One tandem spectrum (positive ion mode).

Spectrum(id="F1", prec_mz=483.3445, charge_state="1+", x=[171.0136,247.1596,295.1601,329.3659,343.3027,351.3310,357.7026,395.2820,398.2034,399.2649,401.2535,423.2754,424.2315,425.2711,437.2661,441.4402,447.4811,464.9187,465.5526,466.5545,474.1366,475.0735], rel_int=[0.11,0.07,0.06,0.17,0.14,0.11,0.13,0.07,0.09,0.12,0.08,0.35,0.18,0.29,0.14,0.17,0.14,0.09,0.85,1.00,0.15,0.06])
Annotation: Ion formula probably C29H48NaO4+. This ion alone may not settle the call. Some main peaks are unassigned, so the spectrum may be mixed. RT = 5280 s

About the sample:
Organism: Homo sapiens
Instrument: LTQ Orbitrap Velos
Time: 24 h
Material: primary lung fibroblasts
Method: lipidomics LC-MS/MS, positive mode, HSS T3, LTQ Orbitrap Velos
Treatment: icMERS-CoV infection
Title: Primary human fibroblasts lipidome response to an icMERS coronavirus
